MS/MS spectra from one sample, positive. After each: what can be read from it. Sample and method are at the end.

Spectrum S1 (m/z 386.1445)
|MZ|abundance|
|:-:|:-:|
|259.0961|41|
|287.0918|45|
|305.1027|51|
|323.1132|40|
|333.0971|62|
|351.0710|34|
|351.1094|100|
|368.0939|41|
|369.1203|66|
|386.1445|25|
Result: Ion formula C17H24NO9+; adduct and structure open. Observed at 1.5 min.
Peak assignments: 259.0961 = C15H15O4+ (loss of C2H9NO5); 287.0918 = C16H15O5+ (loss of CH9NO4); 305.1027 = C16H17O6+ (loss of CH7NO3); 323.1132 = C16H19O7+ (loss of CH5NO2); 333.0971 = C17H17O7+ (loss of 2 H2O + NH3); 386.1445 = C17H24NO9+ (precursor)

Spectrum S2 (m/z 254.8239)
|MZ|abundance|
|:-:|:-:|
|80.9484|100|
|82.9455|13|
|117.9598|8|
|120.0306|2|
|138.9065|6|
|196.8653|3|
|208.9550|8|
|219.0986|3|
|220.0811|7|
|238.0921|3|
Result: Likely inorganic or metal-containing ion. Observed at 0.7 min.

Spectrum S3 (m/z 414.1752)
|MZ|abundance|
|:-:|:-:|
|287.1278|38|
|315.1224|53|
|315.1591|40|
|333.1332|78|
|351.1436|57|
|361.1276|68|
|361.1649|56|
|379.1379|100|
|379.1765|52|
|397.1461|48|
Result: C19H28NO9+; most likely C19H24O9 as [M+NH4]+. No structure assigned. Observed at 4.9 min.
Peak assignments: 287.1278 = C17H19O4+ (loss of C2H9NO5); 315.1224 = C18H19O5+ (loss of CH9NO4); 333.1332 = C18H21O6+ (loss of CH7NO3); 351.1436 = C18H23O7+ (loss of CH5NO2); 361.1276 = C19H21O7+ (loss of 2 H2O + NH3)

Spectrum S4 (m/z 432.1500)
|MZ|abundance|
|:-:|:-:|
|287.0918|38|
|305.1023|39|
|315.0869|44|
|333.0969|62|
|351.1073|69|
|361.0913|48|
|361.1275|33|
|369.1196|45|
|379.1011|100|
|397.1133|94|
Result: Ion formula C18H26NO11+; adduct and structure open. Observed at 1.9 min.
Peak assignments: 287.0918 = C16H15O5+ (loss of C2H11NO6); 305.1023 = C16H17O6+ (loss of C2H9NO5); 315.0869 = C17H15O6+ (loss of CH11NO5); 333.0969 = C17H17O7+ (loss of CH9NO4); 351.1073 = C17H19O8+ (loss of CH7NO3); 361.0913 = C18H17O8+ (loss of H9NO3); 369.1196 = C17H21O9+ (loss of CH5NO2); 397.1133 = C18H21O10+ (loss of H2O + NH3)

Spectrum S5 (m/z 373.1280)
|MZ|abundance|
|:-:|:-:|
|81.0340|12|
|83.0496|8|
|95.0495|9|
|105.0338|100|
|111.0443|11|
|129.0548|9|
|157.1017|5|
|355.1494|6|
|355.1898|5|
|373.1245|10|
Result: C20H21O7+; most likely C20H20O7 as [M+H]+. No structure assigned. Class: Benzene and substituted derivatives. Observed at 6.7 min.
Peak assignments: 81.0340 = C5H5O+; 83.0496 = C5H7O+; 95.0495 = C6H7O+; 105.0338 = C7H5O+; 111.0443 = C6H7O2+; 129.0548 = C6H9O3+; 157.1017 = C12H13+; 373.1245 = C20H21O7+ (precursor)

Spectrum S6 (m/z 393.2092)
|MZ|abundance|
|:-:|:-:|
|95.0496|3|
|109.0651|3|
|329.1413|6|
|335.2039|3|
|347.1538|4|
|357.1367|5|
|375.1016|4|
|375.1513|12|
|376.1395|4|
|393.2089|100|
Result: Ion formula C16H34NaO9+; adduct and structure open. This ion alone may not settle the call. Observed at 3.6 min.

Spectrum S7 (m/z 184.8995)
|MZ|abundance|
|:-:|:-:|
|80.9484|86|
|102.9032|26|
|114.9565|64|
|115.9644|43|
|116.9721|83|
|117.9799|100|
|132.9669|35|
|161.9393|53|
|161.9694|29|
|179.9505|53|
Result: Likely inorganic or metal-containing ion. Observed at 0.6 min.

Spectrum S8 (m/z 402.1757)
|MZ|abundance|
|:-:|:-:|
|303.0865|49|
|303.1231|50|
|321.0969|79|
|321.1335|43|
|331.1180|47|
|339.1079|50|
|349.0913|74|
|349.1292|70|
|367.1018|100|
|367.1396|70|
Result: C18H28NO9+; most likely C18H24O9 as [M+NH4]+. No structure assigned. Observed at 2.8 min.
Peak assignments: 303.0865 = C16H15O6+ (loss of C2H13NO3); 303.1231 = C17H19O5+ (loss of CH9NO4); 321.0969 = C16H17O7+ (loss of C2H11NO2); 321.1335 = C17H21O6+ (loss of CH7NO3); 331.1180 = C18H19O6+ (loss of H9NO3); 339.1079 = C16H19O8+ (loss of C2H9NO); 349.1292 = C18H21O7+ (loss of 2 H2O + NH3); 367.1396 = C18H23O8+ (loss of H2O + NH3)

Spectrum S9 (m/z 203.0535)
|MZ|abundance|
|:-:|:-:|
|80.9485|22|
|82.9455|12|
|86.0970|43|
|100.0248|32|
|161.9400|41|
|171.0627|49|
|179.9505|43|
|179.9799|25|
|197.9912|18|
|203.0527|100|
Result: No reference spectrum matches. Formula: undetermined. Observed at 0.6 min.

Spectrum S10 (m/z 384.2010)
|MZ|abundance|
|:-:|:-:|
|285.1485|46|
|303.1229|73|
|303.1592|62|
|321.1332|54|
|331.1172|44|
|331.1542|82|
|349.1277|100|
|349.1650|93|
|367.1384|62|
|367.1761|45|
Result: C19H30NO7+; most likely C19H26O7 as [M+NH4]+. No structure assigned. Observed at 5.3 min.
Peak assignments: 285.1485 = C18H21O3+ (loss of CH9NO4); 303.1229 = C17H19O5+ (loss of C2H11NO2); 303.1592 = C18H23O4+ (loss of CH7NO3); 321.1332 = C17H21O6+ (loss of C2H9NO); 331.1542 = C19H23O5+ (loss of 2 H2O + NH3); 349.1650 = C19H25O6+ (loss of H2O + NH3); 367.1761 = C19H27O7+ (loss of NH3)

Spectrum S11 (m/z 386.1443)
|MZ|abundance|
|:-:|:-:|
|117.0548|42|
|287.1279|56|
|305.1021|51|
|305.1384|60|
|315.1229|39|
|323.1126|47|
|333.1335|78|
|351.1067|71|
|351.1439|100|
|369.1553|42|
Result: C17H24NO9+; most likely C17H20O9 as [M+NH4]+. No structure assigned. Observed at 4.0 min.
Peak assignments: 117.0548 = C5H9O3+; 305.1021 = C16H17O6+ (loss of CH7NO3); 323.1126 = C16H19O7+ (loss of CH5NO2)

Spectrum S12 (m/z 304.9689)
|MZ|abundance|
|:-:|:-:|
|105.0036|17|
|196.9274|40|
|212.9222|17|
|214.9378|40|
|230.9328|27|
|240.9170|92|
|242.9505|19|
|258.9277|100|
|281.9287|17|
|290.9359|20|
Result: Likely inorganic or metal-containing ion. Observed at 0.5 min.

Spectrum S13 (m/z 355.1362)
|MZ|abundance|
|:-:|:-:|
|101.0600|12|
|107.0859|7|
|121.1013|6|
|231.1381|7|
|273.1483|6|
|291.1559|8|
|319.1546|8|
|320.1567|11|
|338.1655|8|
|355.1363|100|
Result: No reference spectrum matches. Formula: undetermined. Fragments with one fitting formula: 121.1013 C9H13+, 107.0859 C8H11+, 101.0600 C5H9O2+. Observed at 6.4 min.

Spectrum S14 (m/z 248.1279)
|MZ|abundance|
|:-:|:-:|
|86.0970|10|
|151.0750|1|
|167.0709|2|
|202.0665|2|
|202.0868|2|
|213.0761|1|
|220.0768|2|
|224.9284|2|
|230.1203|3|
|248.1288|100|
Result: C14H18NO3+; most likely C14H17NO3 as [M+H]+. No structure assigned. Observed at 1.0 min.
Peak assignments: 86.0970 = C5H12N+ (loss of C9H6O3); 151.0750 = C9H11O2+ (loss of C5H7NO); 167.0709 = C9H11O3+ (loss of C5H7N); 202.0868 = C12H12NO2+ (loss of C2H6O); 248.1288 = C14H18NO3+ (precursor)

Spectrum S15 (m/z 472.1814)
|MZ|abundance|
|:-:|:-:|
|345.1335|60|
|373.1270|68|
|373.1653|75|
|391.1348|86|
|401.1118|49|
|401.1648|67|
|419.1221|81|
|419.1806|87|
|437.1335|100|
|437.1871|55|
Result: Ion formula C21H30NO11+; adduct and structure open. Observed at 4.5 min.
Peak assignments: 345.1335 = C19H21O6+ (loss of C2H9NO5); 419.1806 = C18H29NO10+•

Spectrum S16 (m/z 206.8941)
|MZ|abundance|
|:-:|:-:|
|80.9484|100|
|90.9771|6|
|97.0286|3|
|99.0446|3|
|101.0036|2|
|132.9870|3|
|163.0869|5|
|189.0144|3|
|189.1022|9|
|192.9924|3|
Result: Likely salt cluster ion: CHO2Cl2Na4+. Observed at 0.7 min.

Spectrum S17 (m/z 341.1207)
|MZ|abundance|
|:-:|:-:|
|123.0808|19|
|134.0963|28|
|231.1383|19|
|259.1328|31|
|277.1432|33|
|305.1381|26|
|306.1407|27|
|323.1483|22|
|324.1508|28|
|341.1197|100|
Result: C14H22NaO8+; most likely C14H22O8 as [M+Na]+. No structure assigned. This ion alone may not settle the call. Observed at 5.7 min.
Peak assignments: 123.0808 = C8H11O+; 341.1197 = C14H22NaO8+ (precursor)

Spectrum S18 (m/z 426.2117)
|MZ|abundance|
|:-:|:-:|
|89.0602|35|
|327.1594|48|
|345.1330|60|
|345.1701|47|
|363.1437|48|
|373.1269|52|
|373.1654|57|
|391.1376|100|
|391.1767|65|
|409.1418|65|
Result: C21H32NO8+; most likely C21H28O8 as [M+NH4]+. No structure assigned. Observed at 5.2 min.
Peak assignments: 89.0602 = C4H9O2+; 327.1594 = C20H23O4+ (loss of CH9NO4); 345.1330 = C19H21O6+ (loss of C2H11NO2); 345.1701 = C20H25O5+ (loss of CH7NO3); 363.1437 = C19H23O7+ (loss of C2H9NO); 373.1654 = C21H25O6+ (loss of 2 H2O + NH3); 391.1767 = C21H27O7+ (loss of H2O + NH3)

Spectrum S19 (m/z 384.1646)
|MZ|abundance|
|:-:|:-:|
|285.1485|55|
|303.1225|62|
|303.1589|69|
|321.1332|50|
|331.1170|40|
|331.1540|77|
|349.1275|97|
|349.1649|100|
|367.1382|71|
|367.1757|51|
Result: C18H26NO8+; most likely C18H22O8 as [M+NH4]+. No structure assigned. Observed at 5.3 min.
Peak assignments: 303.1225 = C17H19O5+ (loss of CH7NO3); 321.1332 = C17H21O6+ (loss of CH5NO2); 331.1170 = C18H19O6+ (loss of 2 H2O + NH3); 349.1275 = C18H21O7+ (loss of H2O + NH3); 367.1382 = C18H23O8+ (loss of NH3)

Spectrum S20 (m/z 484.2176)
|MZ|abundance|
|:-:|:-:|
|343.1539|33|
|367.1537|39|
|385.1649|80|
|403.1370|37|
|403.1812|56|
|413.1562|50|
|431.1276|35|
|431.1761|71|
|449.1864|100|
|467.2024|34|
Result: Ion formula C23H34NO10+; adduct and structure open. Observed at 5.1 min.
Peak assignments: 343.1539 = C20H23O5+ (loss of C3H11NO5); 367.1537 = C22H23O5+ (loss of CH11NO5); 385.1649 = C22H25O6+ (loss of CH9NO4)

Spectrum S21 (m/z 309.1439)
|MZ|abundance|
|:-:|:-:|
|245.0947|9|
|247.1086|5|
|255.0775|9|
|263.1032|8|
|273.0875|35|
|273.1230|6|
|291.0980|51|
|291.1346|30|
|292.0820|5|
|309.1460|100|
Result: Ion formula C15H21N2O5+; adduct and structure open. A better scan would help confirm this. Observed at 1.5 min.

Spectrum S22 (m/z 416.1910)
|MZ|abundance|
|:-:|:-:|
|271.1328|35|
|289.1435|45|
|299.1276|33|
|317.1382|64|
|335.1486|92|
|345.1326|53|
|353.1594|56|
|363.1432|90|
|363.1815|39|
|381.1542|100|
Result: C19H30NO9+; most likely C19H26O9 as [M+NH4]+. No structure assigned. Observed at 5.3 min.
Peak assignments: 271.1328 = C17H19O3+ (loss of C2H11NO6); 289.1435 = C17H21O4+ (loss of C2H9NO5); 299.1276 = C18H19O4+ (loss of CH11NO5); 317.1382 = C18H21O5+ (loss of CH9NO4); 335.1486 = C18H23O6+ (loss of CH7NO3); 345.1326 = C19H21O6+ (loss of H9NO3); 353.1594 = C18H25O7+ (loss of CH5NO2); 363.1432 = C19H23O7+ (loss of 2 H2O + NH3); 381.1542 = C19H25O8+ (loss of H2O + NH3)

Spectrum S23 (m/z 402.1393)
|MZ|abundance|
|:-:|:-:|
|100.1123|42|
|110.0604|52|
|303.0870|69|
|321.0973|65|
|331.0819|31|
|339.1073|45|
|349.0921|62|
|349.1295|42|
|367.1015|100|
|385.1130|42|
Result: Ion formula C17H24NO10+; adduct and structure open. Observed at 1.0 min.
Peak assignments: 303.0870 = C16H15O6+ (loss of CH9NO4); 321.0973 = C16H17O7+ (loss of CH7NO3); 331.0819 = C17H15O7+ (loss of H9NO3); 339.1073 = C16H19O8+ (loss of CH5NO2); 349.0921 = C17H17O8+ (loss of 2 H2O + NH3); 385.1130 = C17H21O10+ (loss of NH3)

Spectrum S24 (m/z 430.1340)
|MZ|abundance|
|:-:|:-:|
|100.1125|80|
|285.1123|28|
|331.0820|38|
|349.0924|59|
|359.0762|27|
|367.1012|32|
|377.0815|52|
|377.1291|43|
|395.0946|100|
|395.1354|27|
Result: Ion formula C18H24NO11+; adduct and structure open. Observed at 1.2 min.
Peak assignments: 285.1123 = C17H17O4+ (loss of CH7NO7); 331.0820 = C17H15O7+ (loss of CH9NO4); 349.0924 = C17H17O8+ (loss of CH7NO3); 359.0762 = C18H15O8+ (loss of H9NO3)

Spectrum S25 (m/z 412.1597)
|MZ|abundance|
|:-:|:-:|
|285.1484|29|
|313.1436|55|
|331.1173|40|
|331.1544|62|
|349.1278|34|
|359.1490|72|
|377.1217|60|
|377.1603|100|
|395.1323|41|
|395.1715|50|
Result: C19H26NO9+; most likely C19H22O9 as [M+NH4]+. No structure assigned. Observed at 4.8 min.

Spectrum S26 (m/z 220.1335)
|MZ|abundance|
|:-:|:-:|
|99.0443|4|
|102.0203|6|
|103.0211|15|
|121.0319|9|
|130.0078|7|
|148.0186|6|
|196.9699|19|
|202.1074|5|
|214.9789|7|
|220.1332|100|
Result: Best ion formula, uncertain: C13H18NO2+. A better scan would help confirm this. Observed at 0.8 min.

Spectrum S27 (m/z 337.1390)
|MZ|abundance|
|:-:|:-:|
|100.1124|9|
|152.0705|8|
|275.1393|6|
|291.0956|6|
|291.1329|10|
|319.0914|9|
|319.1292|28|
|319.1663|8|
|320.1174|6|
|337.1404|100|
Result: C16H21N2O6+; most likely C16H20N2O6 as [M+H]+. No structure assigned. Observed at 1.1 min.
Peak assignments: 100.1124 = C6H14N+; 152.0705 = C8H10NO2+ (loss of C8H11NO4); 275.1393 = C15H19N2O3+ (loss of CH2O3); 319.1292 = C16H19N2O5+ (loss of H2O); 337.1404 = C16H21N2O6+ (precursor)

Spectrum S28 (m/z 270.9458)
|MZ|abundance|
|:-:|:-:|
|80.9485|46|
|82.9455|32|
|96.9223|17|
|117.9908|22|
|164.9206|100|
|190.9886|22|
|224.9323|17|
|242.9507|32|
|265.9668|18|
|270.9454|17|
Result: Likely inorganic or metal-containing ion. Observed at 0.6 min.

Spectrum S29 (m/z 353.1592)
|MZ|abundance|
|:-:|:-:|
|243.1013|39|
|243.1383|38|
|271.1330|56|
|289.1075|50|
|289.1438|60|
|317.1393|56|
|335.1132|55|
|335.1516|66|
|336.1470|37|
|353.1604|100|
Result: C18H25O7+; most likely C18H24O7 as [M+H]+. No structure assigned. Observed at 4.4 min.
Peak assignments: 243.1013 = C15H15O3+ (loss of C3H10O4); 243.1383 = C16H19O2+ (loss of C2H6O5); 271.1330 = C17H19O3+ (loss of CH6O4); 289.1075 = C16H17O5+ (loss of C2H8O2); 289.1438 = C17H21O4+ (loss of CH2O2 + H2O); 317.1393 = C18H21O5+ (loss of 2 H2O); 353.1604 = C18H25O7+ (precursor)

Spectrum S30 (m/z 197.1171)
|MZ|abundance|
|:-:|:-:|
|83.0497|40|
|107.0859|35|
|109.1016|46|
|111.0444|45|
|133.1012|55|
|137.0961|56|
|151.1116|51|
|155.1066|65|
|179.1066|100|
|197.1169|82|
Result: [M+H]+ of C11H16O3; best candidate, uncertain: Loliolide, CC1(C)CC(O)CC2(C)OC(=O)C=C12. Observed at 5.3 min.
Chance of each structure for C11H16O3 [M+H]+: Loliolide, CC1(C)CC(O)CC2(C)OC(=O)C=C12 52%; 2-acetyl-4,4,6-trimethylcyclohexane-1,3-dione, CC(=O)C1C(=O)C(C)CC(C)(C)C1=O 3%; something else 45%
Peak assignments: 83.0497 = C5H7O+ (loss of C6H10O2); 107.0859 = C8H11+ (loss of C3H6O3); 109.1016 = C8H13+ (loss of C3H4O3); 111.0444 = C6H7O2+ (loss of C5H10O); 133.1012 = C10H13+ (loss of CH2O2 + H2O); 137.0961 = C9H13O+ (loss of C2H4O2); 151.1116 = C10H15O+ (loss of CH2O2); 155.1066 = C9H15O2+ (loss of C2H2O); 179.1066 = C11H15O2+ (loss of H2O); 197.1169 = C11H17O3+ (precursor)

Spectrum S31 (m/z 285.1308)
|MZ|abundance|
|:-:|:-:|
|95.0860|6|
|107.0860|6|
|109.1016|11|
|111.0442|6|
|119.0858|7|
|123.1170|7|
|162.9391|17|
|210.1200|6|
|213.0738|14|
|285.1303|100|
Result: C12H22NaO6+; most likely C12H22O6 as [M+Na]+. No structure assigned. This ion alone may not settle the call. Observed at 6.6 min.
Peak assignments: 95.0860 = C7H11+ (loss of C5H11NaO6); 107.0860 = C8H11+ (loss of C4H11NaO6); 109.1016 = C8H13+ (loss of C4H9NaO6); 111.0442 = C6H7O2+ (loss of C6H15NaO4); 119.0858 = C9H11+ (loss of C3H11NaO6); 123.1170 = C9H15+ (loss of C3H7NaO6); 213.0738 = C8H14NaO5+ (loss of C4H8O); 285.1303 = C12H22NaO6+ (precursor)

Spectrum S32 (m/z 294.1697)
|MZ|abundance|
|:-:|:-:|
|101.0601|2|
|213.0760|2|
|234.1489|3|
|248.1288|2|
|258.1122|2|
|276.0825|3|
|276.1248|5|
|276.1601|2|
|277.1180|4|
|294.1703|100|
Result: Best ion formula, uncertain: C16H24NO4+. Observed at 2.0 min.
Peak assignments: 101.0601 = C5H9O2+ (loss of C11H15NO2); 234.1489 = C14H20NO2+ (loss of C2H4O2); 248.1288 = C14H18NO3+ (loss of C2H6O); 276.1601 = C16H22NO3+ (loss of H2O); 294.1703 = C16H24NO4+ (precursor)

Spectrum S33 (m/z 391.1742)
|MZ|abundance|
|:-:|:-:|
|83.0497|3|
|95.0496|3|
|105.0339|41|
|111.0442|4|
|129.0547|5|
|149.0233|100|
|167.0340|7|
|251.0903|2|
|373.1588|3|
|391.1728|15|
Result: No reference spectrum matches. Tentative formulas, best first: C21H27O7+, score 0.77. Top candidate: [M+H]+ of C21H26O7. Under C21H27O7+: fragments: 167.0340 C8H7O4+, 149.0233 C8H5O3+, 129.0547 C6H9O3+, 105.0339 C7H5O+. Observed at 6.4 min.

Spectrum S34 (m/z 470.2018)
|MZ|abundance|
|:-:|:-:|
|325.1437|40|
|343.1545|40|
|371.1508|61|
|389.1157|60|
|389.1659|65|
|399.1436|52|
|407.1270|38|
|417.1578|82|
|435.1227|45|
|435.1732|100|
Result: C22H32NO10+; most likely C22H28O10 as [M+NH4]+. No structure assigned. Observed at 4.3 min.

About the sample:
Source given for the study: environmental samples
MS platform: Q Exactive
Preparation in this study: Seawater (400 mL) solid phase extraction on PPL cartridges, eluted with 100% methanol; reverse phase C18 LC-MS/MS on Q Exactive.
Setting: reef
Depth (m): 10
Material: seawater dissolved organic matter
Method: C18 reverse phase, Q Exactive
Extract: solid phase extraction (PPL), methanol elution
Title: DOM samples from Aruba 2019
MassIVE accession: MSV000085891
